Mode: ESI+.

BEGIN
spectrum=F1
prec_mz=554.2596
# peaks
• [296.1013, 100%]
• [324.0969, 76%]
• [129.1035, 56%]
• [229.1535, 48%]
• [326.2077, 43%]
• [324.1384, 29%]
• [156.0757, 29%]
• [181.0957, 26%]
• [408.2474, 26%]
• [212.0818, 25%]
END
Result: Unknown. RT = 5.4 min

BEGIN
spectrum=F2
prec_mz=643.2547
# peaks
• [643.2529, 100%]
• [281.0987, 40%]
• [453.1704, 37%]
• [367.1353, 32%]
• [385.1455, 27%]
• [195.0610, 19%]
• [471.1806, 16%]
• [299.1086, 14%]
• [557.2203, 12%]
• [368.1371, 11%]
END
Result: [M+Na]+ of C28H44O15, probably CC(O)CC(=O)OC(C)CC(=O)OC(C)CC(=O)OC(C)CC(=O)OC(C)CC(=O)OC(C)CC(=O)OC(C)CC(=O)O. Likely class: Carboxylic acids and derivatives. Confidence 0.77. RT = 5.4 min.
Peaks: 643.2529 precursor; 471.1806 C20H32NaO11+; 453.1704 C20H30NaO10+; 195.0610 C8H12NaO4+
Ranked candidates for C28H44O15 [M+Na]+: 77% CC(O)CC(=O)OC(C)CC(=O)OC(C)CC(=O)OC(C)CC(=O)OC(C)CC(=O)OC(C)CC(=O)OC(C)CC(=O)O; 23% other

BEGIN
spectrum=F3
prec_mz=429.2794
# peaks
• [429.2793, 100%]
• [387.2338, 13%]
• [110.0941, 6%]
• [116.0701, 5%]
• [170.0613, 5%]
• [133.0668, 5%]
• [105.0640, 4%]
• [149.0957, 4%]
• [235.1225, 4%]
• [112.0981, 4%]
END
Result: Precursor loses C3H6 to 387.2338. Small ions: 116.0701 C5H10NO2+. RT = 5.5 min

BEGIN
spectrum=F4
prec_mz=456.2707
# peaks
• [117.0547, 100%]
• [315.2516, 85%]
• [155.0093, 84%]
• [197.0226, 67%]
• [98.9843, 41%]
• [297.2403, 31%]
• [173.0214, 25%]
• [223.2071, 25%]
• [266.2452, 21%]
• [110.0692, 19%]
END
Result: Tentatively the lipid LPE 15:0;O (C20H42NO8P, [M+H]+). A better scan would help confirm this. Confidence 0.73. RT = 5.5 min.
Peaks: 315.2516 C18H35O4+; 297.2403 C18H33O3+; 266.2452 C17H32NO+; 223.2071 C15H27O+; 155.0093 C3H8O5P+; 117.0547 C5H9O3+; 98.9843 H4O4P+

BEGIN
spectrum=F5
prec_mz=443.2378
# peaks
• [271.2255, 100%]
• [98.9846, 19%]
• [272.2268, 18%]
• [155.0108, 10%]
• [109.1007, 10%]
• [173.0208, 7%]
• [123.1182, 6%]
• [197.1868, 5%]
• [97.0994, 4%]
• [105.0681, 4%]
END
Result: Probably LPG 13:0, C19H39O9P, as [M+H]+. Confidence 0.74. RT = 5.6 min.
Peaks: 271.2255 C16H31O3+; 173.0208 C3H10O6P+; 155.0108 C3H8O5P+; 123.1182 C9H15+; 109.1007 C8H13+; 105.0681 C8H9+; 98.9846 H4O4P+; 97.0994 C7H13+

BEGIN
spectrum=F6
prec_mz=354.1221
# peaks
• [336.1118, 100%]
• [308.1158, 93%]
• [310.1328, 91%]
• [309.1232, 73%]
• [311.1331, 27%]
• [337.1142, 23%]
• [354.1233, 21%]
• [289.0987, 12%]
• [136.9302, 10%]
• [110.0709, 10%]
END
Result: Ion formula probably C22H16N3O2+. A better scan would help confirm this. Confidence 0.69. RT = 5.8 min.
Peaks: 354.1233 precursor; 336.1118 C22H14N3O+ (H2O lost); 310.1328 C21H16N3+ (CO2 lost); 308.1158 C21H14N3+ (CH2O2 lost); 289.0987 C18H13N2O2+ (C4H3N lost)
Ranked candidates for C22H15N3O2 [M+H]+: 24% 4-(2,6-dipyridin-2-yl-4-pyridinyl)benzoic acid, O=C(O)c1ccc(-c2cc(-c3ccccn3)nc(-c3ccccn3)c2)cc1; 4% 2-(2,6-dipyridin-4-yl-4-pyridinyl)benzoic acid, O=C(O)c1ccccc1-c1cc(-c2ccncc2)nc(-c2ccncc2)c1; 3% 4-(2,6-dipyridin-3-yl-4-pyridinyl)benzoic acid, O=C(O)c1ccc(-c2cc(-c3cccnc3)nc(-c3cccnc3)c2)cc1; 69% other

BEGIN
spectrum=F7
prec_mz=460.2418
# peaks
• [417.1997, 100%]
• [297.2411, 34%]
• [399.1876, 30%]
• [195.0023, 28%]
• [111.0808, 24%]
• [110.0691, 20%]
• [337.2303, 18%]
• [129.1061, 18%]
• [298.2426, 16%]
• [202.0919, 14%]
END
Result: Probably LPE 15:1, C20H40NO7P, as [M+Na]+. Confidence 0.75. RT = 5.8 min.
Peaks: 417.1997 C18H35NaO7P+ (C2H5N lost); 399.1876 C18H33NaO6P+ (C2H7NO lost); 195.0023 C3H9NaO6P+; 111.0808 C7H11O+

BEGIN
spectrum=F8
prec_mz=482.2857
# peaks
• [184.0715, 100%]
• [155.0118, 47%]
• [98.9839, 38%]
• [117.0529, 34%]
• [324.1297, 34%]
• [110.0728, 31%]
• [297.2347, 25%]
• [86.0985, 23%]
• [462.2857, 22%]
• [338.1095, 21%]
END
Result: Ion formula C22H45NO8P+; adduct and structure open. A better scan would help confirm this. Confidence 0.95. RT = 5.8 min.
Peaks: 184.0715 C5H15NO4P+; 117.0529 C5H9O3+; 98.9839 H4O4P+

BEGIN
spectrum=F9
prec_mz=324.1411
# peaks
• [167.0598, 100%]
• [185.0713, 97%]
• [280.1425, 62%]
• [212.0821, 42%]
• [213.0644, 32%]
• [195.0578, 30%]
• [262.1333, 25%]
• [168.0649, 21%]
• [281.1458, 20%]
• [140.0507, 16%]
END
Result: Ion formula probably C14H23NNaO6+. This spectrum alone may not be enough to confirm it. Much of the strong signal is not assigned to this ion. RT = 6.0 min

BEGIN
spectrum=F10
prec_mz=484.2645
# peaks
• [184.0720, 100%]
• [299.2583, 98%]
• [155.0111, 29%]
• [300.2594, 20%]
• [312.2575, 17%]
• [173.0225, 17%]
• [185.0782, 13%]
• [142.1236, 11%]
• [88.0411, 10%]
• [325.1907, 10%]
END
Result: Tentatively the lipid LPS 15:0 (C21H42NO9P, [M+H]+). A better scan would help confirm this. Confidence 0.57. RT = 6.0 min.
Peaks: 325.1907 C18H30O3P+; 299.2583 C18H35O3+; 184.0720 C5H15NO4P+; 142.1236 C8H16NO+; 88.0411 C3H6NO2+

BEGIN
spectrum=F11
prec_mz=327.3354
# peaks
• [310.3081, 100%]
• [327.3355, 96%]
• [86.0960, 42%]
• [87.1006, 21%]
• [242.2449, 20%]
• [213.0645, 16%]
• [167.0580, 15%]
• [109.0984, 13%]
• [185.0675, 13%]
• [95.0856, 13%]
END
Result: Likely formula C20H42N2O ([M+H]+, ion C20H43N2O+). Confidence 0.74. RT = 6.1 min.
Peaks: 327.3355 precursor; 310.3081 C20H40NO+ (NH3 lost); 95.0856 C7H11+; 86.0960 C5H12N+
Ranked candidates for C20H42N2O [M+H]+: 6% N-(2-aminoethyl)octadecanamide, CCCCCCCCCCCCCCCCCC(=O)NCCN; 94% other

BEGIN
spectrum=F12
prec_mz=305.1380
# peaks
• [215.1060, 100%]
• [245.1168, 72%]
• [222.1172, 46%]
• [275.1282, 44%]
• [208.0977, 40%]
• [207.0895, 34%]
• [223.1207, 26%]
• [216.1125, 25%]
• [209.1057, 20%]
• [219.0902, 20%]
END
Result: Precursor loses CH2O to 275.1282, C2H4O2 to 245.1168. RT = 6.5 min

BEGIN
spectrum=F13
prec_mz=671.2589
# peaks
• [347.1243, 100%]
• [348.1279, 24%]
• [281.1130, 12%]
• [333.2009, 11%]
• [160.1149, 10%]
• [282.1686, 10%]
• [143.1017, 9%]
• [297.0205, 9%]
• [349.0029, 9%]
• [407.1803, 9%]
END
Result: Likely formula C20H20O4 ([2M+Na]+, ion C40H40NaO8+). Another ion of the same compound would help confirm this. Confidence 0.80. RT = 6.6 min.
Peaks: 281.1130 C16H18NaO3+

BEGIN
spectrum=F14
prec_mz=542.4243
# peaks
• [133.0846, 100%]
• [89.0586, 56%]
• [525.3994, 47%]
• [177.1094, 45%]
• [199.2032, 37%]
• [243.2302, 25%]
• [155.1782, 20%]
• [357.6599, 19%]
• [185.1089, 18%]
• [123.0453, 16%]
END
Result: Ion formula probably C27H60NO9+. RT = 7.0 min

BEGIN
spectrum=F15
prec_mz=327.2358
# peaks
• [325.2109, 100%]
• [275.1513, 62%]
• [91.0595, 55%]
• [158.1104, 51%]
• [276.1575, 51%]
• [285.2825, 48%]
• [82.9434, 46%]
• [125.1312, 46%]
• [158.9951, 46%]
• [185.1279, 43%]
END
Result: Ion formula probably C22H31O2+. A better scan would help confirm this. RT = 7.1 min

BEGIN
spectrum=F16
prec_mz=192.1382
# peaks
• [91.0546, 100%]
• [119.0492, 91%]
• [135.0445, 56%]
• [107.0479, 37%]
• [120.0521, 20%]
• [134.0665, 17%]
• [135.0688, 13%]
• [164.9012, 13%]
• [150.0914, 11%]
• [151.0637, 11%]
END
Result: [M+H]+ of C12H17NO, probably DEET, CCN(CC)C(=O)c1cccc(C)c1. A better scan would help confirm this. Confidence 0.79. RT = 7.4 min.
Peaks: 150.0914 C9H12NO+ (C3H6 lost); 119.0492 C8H7O+ (piece *C(=O)c1cccc(C)c1); 107.0479 C7H7O+ (C5H11N lost); 91.0546 C7H7+ (piece *c1cccc(C)c1)
Ranked candidates for C12H17NO [M+H]+: 79% DEET, CCN(CC)C(=O)c1cccc(C)c1; 3% N,N-diethyl-2-methylbenzamide, CCN(CC)C(=O)c1ccccc1C; 18% other

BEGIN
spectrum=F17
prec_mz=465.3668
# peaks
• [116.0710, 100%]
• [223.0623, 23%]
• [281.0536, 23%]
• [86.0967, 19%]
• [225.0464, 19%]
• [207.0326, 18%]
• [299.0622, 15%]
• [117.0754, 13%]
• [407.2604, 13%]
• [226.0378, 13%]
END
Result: Small ions: 116.0710 C5H10NO2+, 86.0967 C5H12N+. Commonly read as 86.0967 (leucine or isoleucine immonium), though other structures fit. RT = 7.9 min

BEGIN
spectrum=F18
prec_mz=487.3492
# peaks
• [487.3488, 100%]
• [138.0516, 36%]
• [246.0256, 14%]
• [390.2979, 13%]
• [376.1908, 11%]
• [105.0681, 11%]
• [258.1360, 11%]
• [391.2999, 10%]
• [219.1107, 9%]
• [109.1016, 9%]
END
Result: Likely formula C27H48N2O4 ([M+Na]+, ion C27H48N2NaO4+). Likely class: Carboxylic acids and derivatives. A better scan would help confirm this. Confidence 0.90. RT = 7.9 min.
Peaks: 487.3488 precursor; 138.0516 C5H9NNaO2+; 109.1016 C8H13+

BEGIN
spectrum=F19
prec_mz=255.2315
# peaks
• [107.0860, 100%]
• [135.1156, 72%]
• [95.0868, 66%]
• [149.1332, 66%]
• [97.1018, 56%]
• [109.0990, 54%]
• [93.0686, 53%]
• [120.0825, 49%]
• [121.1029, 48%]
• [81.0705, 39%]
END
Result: Small ions: 97.1018 C7H13+, 95.0868 C7H11+, 81.0705 C6H9+. RT = 8.0 min

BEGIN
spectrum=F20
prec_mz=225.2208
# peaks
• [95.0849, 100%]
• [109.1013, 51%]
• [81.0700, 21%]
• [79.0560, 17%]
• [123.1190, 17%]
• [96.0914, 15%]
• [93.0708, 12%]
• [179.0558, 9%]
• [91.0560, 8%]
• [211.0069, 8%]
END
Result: Ion formula probably C15H29O+. Confidence 0.78. RT = 8.2 min.
Peaks: 109.1013 C8H13+; 95.0849 C7H11+; 93.0708 C7H9+; 81.0700 C6H9+; 79.0560 C6H7+

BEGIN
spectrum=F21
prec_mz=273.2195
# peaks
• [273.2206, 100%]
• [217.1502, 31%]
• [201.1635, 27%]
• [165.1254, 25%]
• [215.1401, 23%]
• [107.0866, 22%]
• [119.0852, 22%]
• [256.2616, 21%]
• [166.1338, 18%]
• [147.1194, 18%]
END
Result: Ion formula probably C19H29O+. A better scan would help confirm this. RT = 8.4 min

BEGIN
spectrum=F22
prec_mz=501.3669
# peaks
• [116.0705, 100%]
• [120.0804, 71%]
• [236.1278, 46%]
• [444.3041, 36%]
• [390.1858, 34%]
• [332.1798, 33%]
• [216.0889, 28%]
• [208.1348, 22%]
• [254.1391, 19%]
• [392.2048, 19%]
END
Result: Small ions: 116.0705 C5H10NO2+. RT = 8.4 min

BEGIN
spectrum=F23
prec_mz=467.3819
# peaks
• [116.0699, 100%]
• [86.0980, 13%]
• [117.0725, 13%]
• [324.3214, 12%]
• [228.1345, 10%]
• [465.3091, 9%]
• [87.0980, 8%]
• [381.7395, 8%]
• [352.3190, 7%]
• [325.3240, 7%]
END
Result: Small ions: 116.0699 C5H10NO2+, 86.0980 C5H12N+. RT = 8.4 min

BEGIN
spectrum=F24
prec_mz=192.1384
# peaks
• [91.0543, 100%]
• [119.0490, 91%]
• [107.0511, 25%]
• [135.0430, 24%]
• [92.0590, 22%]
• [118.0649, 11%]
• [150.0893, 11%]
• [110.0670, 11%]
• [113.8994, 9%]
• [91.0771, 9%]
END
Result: [M+H]+ of C12H17NO, probably DEET, CCN(CC)C(=O)c1cccc(C)c1. Likely class: Benzene and substituted derivatives. A better scan would help confirm this. Confidence 0.79. RT = 8.9 min.
Peaks: 119.0490 C8H7O+ (piece *C(=O)c1cccc(C)c1); 118.0649 C8H8N+ (C4H10O lost); 107.0511 C7H7O+ (C5H11N lost); 91.0543 C7H7+ (piece *c1cccc(C)c1)
Ranked candidates for C12H17NO [M+H]+: 79% DEET, CCN(CC)C(=O)c1cccc(C)c1; 3% N,N-diethyl-2-methylbenzamide, CCN(CC)C(=O)c1ccccc1C; 18% other

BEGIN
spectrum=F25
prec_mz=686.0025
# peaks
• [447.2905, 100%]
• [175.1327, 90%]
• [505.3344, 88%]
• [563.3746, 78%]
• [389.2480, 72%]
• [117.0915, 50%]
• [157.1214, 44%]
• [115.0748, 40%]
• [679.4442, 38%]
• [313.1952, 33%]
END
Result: No confident match or formula. RT = 9.0 min

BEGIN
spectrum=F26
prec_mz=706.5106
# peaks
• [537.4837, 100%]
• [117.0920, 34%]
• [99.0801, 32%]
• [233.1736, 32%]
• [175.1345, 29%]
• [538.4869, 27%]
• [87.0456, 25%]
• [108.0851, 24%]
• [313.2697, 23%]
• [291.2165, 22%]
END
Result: Small ions: 87.0456 C4H7O2+. RT = 9.2 min

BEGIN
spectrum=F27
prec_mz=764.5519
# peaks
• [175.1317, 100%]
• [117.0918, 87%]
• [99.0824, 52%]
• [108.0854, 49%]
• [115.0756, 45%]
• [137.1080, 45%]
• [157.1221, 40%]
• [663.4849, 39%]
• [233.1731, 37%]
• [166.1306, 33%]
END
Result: Small ions: 137.1080 C8H13N2+, 99.0824 C6H11O+. RT = 9.7 min

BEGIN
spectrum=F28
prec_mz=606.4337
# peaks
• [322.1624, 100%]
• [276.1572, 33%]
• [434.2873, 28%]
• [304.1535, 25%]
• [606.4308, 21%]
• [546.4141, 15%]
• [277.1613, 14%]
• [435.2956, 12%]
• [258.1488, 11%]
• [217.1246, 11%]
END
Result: Precursor loses C2H4O2 to 546.4141. Tentative formulas, best first: C35H60NO7+ (96% of fragment height); C33H61NNaO7+ (100% of fragment height). RT = 9.8 min

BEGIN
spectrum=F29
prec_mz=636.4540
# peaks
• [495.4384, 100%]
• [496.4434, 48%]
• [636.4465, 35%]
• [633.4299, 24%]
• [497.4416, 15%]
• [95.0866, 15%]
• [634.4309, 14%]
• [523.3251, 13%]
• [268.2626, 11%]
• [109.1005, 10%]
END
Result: Likely formula C33H66NO8P ([M+H]+, ion C33H67NO8P+). Likely class: Glycerophospholipids. Confidence 0.75. RT = 9.9 min.
Peaks: 495.4384 C31H59O4+; 268.2626 C17H34NO+; 109.1005 C8H13+; 95.0866 C7H11+

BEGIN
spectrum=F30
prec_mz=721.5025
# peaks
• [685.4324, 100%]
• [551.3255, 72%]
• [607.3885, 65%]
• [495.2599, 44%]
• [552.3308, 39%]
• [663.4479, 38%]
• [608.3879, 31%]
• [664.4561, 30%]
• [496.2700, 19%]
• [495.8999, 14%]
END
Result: Ion formula probably C44H70N2O4P+. Another ion of the same compound would help confirm this. Confidence 0.73. RT = 11.6 min.
Peaks: 664.4561 C41H63NO4P+ (C3H7N lost); 663.4479 C42H64O4P+ (C2H6N2 lost); 608.3879 C37H55NO4P+; 607.3885 C38H56O4P+; 551.3255 C34H48O4P+

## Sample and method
Source given for the study: environmental samples
MS platform: maXis
Preparation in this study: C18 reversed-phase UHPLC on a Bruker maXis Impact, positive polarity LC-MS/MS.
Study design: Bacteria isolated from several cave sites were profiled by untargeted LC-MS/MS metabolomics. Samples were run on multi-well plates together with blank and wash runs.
Material: bacterial isolate
Setting: cave
Data set: Cave Bacteria Metabolic Profiling
Tags: Cave Bacteria
